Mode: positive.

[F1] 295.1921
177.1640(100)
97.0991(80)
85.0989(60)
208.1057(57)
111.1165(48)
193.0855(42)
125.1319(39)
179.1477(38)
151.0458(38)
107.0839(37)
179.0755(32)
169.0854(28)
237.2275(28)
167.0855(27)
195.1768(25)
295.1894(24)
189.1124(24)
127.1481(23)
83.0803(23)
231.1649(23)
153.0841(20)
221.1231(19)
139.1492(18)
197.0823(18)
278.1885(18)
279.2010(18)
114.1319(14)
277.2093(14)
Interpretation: Tentative composition C14H31O4S+. This scan alone may not settle the call. Much of the strong signal is not assigned to this ion. Retention 290 s.

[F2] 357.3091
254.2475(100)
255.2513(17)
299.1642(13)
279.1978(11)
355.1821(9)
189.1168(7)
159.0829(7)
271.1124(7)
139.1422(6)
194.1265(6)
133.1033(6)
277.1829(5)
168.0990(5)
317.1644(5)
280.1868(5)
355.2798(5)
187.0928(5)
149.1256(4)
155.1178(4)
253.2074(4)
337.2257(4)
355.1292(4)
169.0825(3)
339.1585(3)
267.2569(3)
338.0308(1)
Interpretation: Ion C20H41N2O3+, likely [M+H]+ of C20H40N2O3; structure open. This scan alone may not settle the call. Estimated probability 0.73. Retention 291 s.
Candidates for C20H40N2O3 [M+H]+, with the chance of each: carboxymethyl-dimethyl-[3-(tridecanoylamino)propyl]azanium, CCCCCCCCCCCCC(=O)NCCC[N+](C)(C)CC(=O)[O-] (16%); CCCCCCCCCCCCCC(=O)NCC[N+](C)(C)CC(=O)[O-] (in silico) (5%); other (79%)

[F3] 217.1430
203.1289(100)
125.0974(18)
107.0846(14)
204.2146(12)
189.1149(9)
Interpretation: Ion C11H21O4+, likely [M+H]+ of C11H20O4; structure open. This scan alone may not settle the call. Estimated probability 0.93. Retention 292 s.
Candidates for C11H20O4 [M+H]+, with the chance of each: Dimethyl azelate, COC(=O)CCCCCCCC(=O)OC (37%); Undecanedioic acid, O=C(O)CCCCCCCCCC(=O)O (5%); 10-Methoxy-10-oxodecanoic acid, COC(=O)CCCCCCCCC(=O)O (4%); other (54%)

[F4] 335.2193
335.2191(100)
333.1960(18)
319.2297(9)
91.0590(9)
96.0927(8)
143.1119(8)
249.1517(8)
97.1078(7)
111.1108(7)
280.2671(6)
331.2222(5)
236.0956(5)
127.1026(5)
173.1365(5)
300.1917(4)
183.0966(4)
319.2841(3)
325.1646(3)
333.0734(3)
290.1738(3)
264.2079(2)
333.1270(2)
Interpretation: Tentative composition C18H32NaO4+. This scan alone may not settle the call. Retention 293 s.

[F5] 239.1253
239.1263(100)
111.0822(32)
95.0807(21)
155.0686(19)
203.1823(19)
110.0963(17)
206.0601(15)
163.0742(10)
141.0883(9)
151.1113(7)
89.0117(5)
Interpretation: Tentative composition C11H20NaO4+. This scan alone may not settle the call. Retention 295 s.

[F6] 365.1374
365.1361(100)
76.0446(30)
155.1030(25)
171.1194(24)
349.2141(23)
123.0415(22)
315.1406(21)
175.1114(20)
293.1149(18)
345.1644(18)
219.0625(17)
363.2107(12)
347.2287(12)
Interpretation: Tentative composition C20H22NaO5+. Another ion of the same compound would help confirm this. Retention 295 s.

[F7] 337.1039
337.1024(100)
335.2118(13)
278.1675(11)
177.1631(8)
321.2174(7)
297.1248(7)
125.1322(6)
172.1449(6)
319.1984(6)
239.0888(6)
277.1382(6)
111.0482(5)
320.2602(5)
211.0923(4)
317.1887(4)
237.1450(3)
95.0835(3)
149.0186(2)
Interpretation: Tentative composition C18H18NaO5+. Another ion of the same compound would help confirm this. Retention 296 s.

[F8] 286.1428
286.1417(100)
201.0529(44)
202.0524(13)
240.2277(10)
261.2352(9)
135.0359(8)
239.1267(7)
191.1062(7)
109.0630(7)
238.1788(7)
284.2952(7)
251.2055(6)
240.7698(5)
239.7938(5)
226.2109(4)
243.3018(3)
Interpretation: Fragment formulas: 201.0529 C12H9O3+, 191.1062 C12H15O2+. Tentative composition C17H20NO3+. Retention 298 s.

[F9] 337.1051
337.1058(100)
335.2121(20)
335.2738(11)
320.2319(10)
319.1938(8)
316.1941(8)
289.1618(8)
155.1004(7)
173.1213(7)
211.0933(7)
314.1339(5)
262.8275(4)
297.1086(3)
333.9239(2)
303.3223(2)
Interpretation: The ion is C18H18NaO5+. Another ion of the same compound would help confirm this. Retention 299 s.

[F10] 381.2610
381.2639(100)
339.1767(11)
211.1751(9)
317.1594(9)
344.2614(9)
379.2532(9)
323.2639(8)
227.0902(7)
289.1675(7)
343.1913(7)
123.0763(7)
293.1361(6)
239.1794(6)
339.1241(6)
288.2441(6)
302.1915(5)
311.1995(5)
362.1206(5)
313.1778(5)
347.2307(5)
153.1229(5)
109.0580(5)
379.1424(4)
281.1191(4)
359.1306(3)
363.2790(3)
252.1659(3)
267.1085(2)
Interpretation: Tentative composition C22H37O5+. This scan alone may not settle the call. Retention 309 s.

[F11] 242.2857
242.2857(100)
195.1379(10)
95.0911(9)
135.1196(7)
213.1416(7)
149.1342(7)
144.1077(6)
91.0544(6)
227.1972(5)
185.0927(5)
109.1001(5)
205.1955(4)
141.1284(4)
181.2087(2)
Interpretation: Tentative composition C16H36N+. This scan alone may not settle the call. Retention 310 s.

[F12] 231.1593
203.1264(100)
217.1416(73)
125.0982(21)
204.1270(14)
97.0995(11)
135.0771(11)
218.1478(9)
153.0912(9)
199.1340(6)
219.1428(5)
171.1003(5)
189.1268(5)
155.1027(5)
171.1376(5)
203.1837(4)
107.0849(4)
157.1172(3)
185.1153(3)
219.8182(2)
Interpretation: Ion C12H23O4+, likely [M+H]+ of C12H22O4; structure open. This scan alone may not settle the call. Estimated probability 0.77. Retention 318 s.
Candidates for C12H22O4 [M+H]+, with the chance of each: 9-O-ethyl 1-O-methyl nonanedioate, CCOC(=O)CCCCCCCC(=O)OC (31%); 10-ethoxy-10-oxodecanoic acid, CCOC(=O)CCCCCCCCC(=O)O (12%); ethyl 8-acetyloxyoctanoate, CCOC(=O)CCCCCCCOC(C)=O (3%); ethyl 5-acetyloxyoctanoate, CCCC(CCCC(=O)OCC)OC(C)=O (3%); other (51%)

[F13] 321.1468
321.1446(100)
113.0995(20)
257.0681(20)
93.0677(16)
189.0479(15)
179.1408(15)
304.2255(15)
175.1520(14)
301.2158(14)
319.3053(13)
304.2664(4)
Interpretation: Tentative composition C19H22NaO3+. Another ion of the same compound would help confirm this. Retention 321 s.

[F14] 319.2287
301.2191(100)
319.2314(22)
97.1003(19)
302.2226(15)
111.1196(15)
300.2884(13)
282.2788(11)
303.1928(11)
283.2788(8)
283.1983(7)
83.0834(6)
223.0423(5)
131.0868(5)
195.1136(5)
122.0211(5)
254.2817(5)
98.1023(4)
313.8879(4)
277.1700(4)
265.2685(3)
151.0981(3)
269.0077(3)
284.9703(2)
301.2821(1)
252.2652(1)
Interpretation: Tentative composition C20H31O3+. This scan alone may not settle the call. Retention 322 s.

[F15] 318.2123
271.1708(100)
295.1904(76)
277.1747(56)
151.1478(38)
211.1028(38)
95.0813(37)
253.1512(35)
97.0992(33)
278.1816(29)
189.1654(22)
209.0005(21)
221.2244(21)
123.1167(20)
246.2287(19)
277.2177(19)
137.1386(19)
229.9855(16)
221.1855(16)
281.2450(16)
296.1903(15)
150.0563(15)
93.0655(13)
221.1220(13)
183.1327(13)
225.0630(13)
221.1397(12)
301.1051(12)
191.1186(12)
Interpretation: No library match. No formula scored well. Fragments with one fitting formula: 151.1478 C11H19+. Retention 331 s.

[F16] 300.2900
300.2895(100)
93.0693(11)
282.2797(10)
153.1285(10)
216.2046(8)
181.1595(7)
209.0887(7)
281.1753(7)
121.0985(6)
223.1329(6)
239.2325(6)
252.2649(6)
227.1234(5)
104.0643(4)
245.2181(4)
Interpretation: Peaks explained: 282.2797 C18H36NO+, 153.1285 C10H17O+, 93.0693 C7H9+. Ion C18H38NO2+, likely [M+H]+ of C18H37NO2; structure open. Retention 331 s.

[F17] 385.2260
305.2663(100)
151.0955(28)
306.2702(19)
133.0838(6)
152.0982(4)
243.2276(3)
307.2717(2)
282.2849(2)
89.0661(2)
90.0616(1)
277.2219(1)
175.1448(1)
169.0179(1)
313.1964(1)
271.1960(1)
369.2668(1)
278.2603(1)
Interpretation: Ion C17H37O7S+, likely [M+H]+ of C17H36O7S; structure open. This scan alone may not settle the call. Estimated probability 0.76. Retention 336 s.
Candidates for C17H36O7S [M+H]+, with the chance of each: 2-[2-(2-undecoxyethoxy)ethoxy]ethyl hydrogen sulfate, CCCCCCCCCCCOCCOCCOCCOS(=O)(=O)O (47%); other (53%)

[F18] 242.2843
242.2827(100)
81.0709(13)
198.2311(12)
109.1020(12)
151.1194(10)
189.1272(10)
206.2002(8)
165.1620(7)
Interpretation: Tentative composition C16H36N+. Retention 337 s.

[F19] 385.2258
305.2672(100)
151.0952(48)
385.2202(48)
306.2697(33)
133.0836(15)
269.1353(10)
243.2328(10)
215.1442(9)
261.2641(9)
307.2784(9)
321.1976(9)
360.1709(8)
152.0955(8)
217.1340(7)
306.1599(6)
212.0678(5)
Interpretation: Tentatively 2-[2-(2-undecoxyethoxy)ethoxy]ethyl hydrogen sulfate, CCCCCCCCCCCOCCOCCOCCOS(=O)(=O)O or a related isomer (C17H36O7S, [M+H]+). Class: Organic sulfuric acids and derivatives. This scan alone may not settle the call. Estimated probability 0.54. Retention 337 s.
Candidates for C17H36O7S [M+H]+, with the chance of each: 2-[2-(2-undecoxyethoxy)ethoxy]ethyl hydrogen sulfate, CCCCCCCCCCCOCCOCCOCCOS(=O)(=O)O (54%); other (46%)

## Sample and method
Organism: Homo sapiens
MS platform: maXis
Preparation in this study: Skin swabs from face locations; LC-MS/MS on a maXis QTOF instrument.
Material: facial skin swab
Treatment: Colgate facial cleanser
Time: day 14, 24 hours after use
Project: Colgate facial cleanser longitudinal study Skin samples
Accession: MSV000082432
